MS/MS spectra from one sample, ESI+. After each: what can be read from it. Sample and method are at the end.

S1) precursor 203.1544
98.975 3; 103.919 4; 144.081 100 "C10H10N+ loss of C3H9N"; 145.084 9; 146.080 3; 146.099 3; 147.084 3; 178.971 3; 186.092 3; 203.155 66 "C13H19N2+ (precursor)"
ID: C13H19N2+; most likely C13H18N2 as [M+H]+. No structure assigned. A better scan would help confirm this. Retention 1.7 min.
Possible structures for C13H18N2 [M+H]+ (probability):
0.04 N-[1-(1H-indol-3-yl)ethyl]propan-1-amine, CCCNC(C)c1c[nH]c2ccccc12
0.04 N-Isopropyltryptamine, CC(C)NCCc1c[nH]c2ccccc12
0.03 N-[1-(1H-indol-3-yl)ethyl]propan-2-amine, CC(C)NC(C)c1c[nH]c2ccccc12
0.89 none of these

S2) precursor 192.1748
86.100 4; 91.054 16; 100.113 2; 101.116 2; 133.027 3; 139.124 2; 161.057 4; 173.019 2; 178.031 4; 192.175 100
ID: Ion formula C13H22N+; adduct and structure open. Retention 1.7 min.

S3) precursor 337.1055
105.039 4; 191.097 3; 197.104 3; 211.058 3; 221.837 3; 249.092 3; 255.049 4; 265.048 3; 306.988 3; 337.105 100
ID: Tentative composition C18H18NaO5+. A better scan would help confirm this. Retention 1.7 min.

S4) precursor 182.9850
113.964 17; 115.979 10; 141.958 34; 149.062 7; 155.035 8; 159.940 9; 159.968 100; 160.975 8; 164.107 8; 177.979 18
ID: Likely inorganic or metal-containing ion. Retention 1.7 min.

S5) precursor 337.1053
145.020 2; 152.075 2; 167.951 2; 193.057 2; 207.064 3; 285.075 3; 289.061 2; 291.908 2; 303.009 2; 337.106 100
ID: Tentative composition C18H18NaO5+. A better scan would help confirm this. Retention 1.7 min.

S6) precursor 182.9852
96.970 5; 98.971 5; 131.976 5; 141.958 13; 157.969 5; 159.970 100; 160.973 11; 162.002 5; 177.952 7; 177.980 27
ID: Likely inorganic or metal-containing ion. Retention 1.7 min.

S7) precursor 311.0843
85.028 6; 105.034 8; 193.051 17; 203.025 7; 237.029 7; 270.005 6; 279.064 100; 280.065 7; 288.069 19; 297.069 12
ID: Likely metal adduct ion. Retention 1.7 min.

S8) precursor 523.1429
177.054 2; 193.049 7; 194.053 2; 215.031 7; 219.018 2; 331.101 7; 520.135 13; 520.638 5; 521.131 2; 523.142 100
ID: Tentative composition C22H28NaO13+. A better scan would help confirm this. Retention 1.8 min.

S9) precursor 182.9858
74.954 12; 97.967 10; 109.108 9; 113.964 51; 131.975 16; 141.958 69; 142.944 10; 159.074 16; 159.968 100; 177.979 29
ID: Likely inorganic or metal-containing ion. Retention 1.8 min.

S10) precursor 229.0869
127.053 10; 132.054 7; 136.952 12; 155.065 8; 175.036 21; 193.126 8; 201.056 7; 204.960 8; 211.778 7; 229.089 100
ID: Losses from the precursor: C2H4 to 201.056. Retention 1.8 min.

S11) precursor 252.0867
88.025 5; 91.053 19; 116.035 11 "C4H6NO3+"; 134.044 100 "C4H8NO4+"; 135.047 9; 206.080 10; 232.051 9; 234.077 15 "C12H12NO4+ loss of H2O"; 235.081 6; 252.086 28 "C12H14NO5+ (precursor)"
ID: Likely Phenylacetylaspartic acid, O=C(O)CC(NC(=O)Cc1ccccc1)C(=O)O or a close isomer (C12H13NO5, [M+H]+). A better scan would help confirm this. Retention 1.8 min.
Possible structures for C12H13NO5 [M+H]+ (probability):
0.42 Phenylacetylaspartic acid, O=C(O)CC(NC(=O)Cc1ccccc1)C(=O)O
0.58 none of these

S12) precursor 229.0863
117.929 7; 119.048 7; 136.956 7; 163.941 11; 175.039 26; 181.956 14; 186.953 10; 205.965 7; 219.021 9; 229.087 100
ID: Tentative composition C14H13O3+. Retention 1.8 min.

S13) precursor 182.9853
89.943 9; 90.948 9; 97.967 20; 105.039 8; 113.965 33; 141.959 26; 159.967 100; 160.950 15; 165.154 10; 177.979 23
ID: Likely inorganic or metal-containing ion. Retention 1.8 min.

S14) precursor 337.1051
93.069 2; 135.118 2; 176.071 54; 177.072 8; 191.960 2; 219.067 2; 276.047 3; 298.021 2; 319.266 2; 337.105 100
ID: Tentative composition C18H18NaO5+. A better scan would help confirm this. Retention 1.9 min.

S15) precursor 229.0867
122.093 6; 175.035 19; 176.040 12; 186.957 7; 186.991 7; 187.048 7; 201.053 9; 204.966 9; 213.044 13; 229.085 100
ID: Tentative composition C14H13O3+. A better scan would help confirm this. Retention 1.9 min.

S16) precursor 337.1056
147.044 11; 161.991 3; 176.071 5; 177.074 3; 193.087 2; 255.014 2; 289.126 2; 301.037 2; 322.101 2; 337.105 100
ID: Tentative composition C18H18NaO5+. A better scan would help confirm this. Retention 1.9 min.

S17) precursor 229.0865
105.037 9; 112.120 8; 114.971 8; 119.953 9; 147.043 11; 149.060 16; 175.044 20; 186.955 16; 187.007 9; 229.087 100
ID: Tentative composition C14H13O3+. Retention 1.9 min.

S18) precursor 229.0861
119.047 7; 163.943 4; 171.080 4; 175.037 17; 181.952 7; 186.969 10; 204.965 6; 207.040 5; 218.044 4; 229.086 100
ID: Ion formula C14H13O3+; adduct and structure open. A better scan would help confirm this. Retention 1.9 min.

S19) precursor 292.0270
131.968 30 "C4H3ClNS+ (*Cc1cnc(Cl)s1)"; 133.965 10; 152.027 5; 180.045 7; 181.054 18 "C7H9N4S+"; 210.056 21 "C8H10N4OS+•"; 211.065 100 "C8H11N4OS+ loss of ClNO2"; 212.068 9; 246.034 6; 292.028 7 "C8H11ClN5O3S+ (precursor)"
ID: Likely Thiamethoxam, CN1COCN(Cc2cnc(Cl)s2)C1=N[N+](=O)[O-] (C8H10ClN5O3S, [M+H]+). Retention 1.9 min.
Possible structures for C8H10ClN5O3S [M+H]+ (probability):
0.73 Thiamethoxam, CN1COCN(Cc2cnc(Cl)s2)C1=N[N+](=O)[O-]
0.05 CN1C(=N[N+](=O)[O-])NCOC1Cc1cnc(Cl)s1
0.22 none of these

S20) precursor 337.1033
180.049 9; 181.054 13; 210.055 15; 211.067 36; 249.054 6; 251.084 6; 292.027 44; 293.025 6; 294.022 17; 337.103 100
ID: Tentative composition C18H18NaO5+. A better scan would help confirm this. Some main peaks are unassigned, so the spectrum may be mixed. Retention 1.9 min.

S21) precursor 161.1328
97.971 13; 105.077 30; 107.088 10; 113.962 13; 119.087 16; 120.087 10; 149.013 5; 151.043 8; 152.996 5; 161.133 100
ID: Ion formula C12H17+; adduct and structure open. A better scan would help confirm this. Retention 1.9 min.

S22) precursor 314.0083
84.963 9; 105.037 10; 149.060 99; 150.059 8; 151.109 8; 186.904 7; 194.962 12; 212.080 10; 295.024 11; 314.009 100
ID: Ion formula C8H10ClN5NaO3S+; adduct and structure open. Another ion of the same compound would help confirm this. Retention 1.9 min.

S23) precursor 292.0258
131.966 29; 133.971 7; 152.030 14 "C5H11ClNS+"; 180.043 11; 181.054 24 "C7H9N4S+"; 182.051 6; 211.009 5; 211.065 100 "C8H11N4OS+ loss of ClNO2"; 212.066 11; 276.066 7
ID: Likely Thiamethoxam, CN1COCN(Cc2cnc(Cl)s2)C1=N[N+](=O)[O-] (C8H10ClN5O3S, [M+H]+). Retention 2.0 min.
Possible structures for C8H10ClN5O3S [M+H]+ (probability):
0.83 Thiamethoxam, CN1COCN(Cc2cnc(Cl)s2)C1=N[N+](=O)[O-]
0.17 none of these

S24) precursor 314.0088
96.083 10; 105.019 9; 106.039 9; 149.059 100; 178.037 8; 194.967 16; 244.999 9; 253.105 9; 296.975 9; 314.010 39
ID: Ion formula C8H10ClN5NaO3S+; adduct and structure open. Another ion of the same compound would help confirm this. Retention 2.0 min.

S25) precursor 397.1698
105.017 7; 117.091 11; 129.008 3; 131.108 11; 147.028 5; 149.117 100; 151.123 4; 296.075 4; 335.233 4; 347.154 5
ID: Small ions: 149.117 C7H17O3+, 117.091 C6H13O2+. Retention 2.0 min.

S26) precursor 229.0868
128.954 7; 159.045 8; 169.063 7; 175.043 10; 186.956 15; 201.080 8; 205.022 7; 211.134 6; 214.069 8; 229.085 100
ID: Ion formula C14H13O3+; adduct and structure open. A better scan would help confirm this. Retention 2.0 min.

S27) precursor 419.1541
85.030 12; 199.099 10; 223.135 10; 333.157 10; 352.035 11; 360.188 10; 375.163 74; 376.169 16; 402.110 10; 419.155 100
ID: Tentative composition C16H28NaO11+. A better scan would help confirm this. Retention 2.0 min.

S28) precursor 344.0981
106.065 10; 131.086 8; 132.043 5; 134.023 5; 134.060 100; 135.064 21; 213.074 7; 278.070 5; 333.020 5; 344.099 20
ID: Small ions: 131.086 C10H11+, 106.065 C7H8N+. Retention 2.0 min.

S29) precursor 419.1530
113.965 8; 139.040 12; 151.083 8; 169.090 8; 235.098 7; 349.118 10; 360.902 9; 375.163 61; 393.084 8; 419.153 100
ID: Tentative composition C16H28NaO11+. A better scan would help confirm this. Retention 2.0 min.

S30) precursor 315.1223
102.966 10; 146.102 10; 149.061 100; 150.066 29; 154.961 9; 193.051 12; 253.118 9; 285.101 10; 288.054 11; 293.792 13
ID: Tentative composition C18H19O5+. A better scan would help confirm this. Retention 2.1 min.

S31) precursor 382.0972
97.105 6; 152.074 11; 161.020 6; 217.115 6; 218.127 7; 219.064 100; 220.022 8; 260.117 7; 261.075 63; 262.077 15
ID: Tentative composition C17H20NO7S+. A better scan would help confirm this. Retention 2.2 min.

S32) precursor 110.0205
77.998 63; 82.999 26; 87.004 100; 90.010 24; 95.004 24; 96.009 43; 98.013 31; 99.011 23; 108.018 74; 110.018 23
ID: Probably not a sample metabolite as such: magnesium adduct ion, MgC2H4N3O+. A better scan would help confirm this. Retention 2.2 min.

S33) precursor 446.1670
127.036 4; 134.061 50 "C8H8NO+"; 135.068 7; 152.071 100 "C8H10NO2+"; 153.072 4; 162.093 3; 180.067 3; 180.103 37 "C10H14NO2+"; 181.106 5; 428.152 7
ID: Tentative composition C19H28NO11+. Retention 2.3 min.

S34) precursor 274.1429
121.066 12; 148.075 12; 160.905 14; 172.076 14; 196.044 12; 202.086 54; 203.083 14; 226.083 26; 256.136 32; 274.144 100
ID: Tentative composition C16H20NO3+. A better scan would help confirm this. Retention 2.3 min.

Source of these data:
Organism: Citrus sinensis
Instrument: maXis 4G
Preparation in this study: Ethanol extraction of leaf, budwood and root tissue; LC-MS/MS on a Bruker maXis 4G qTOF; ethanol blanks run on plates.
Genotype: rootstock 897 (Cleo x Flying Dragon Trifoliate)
Disease rating: 4
Setting: orchard grove
Strain: Ruby Red scion
Material: Roots
Health: Sick
Extract: ethanol
Data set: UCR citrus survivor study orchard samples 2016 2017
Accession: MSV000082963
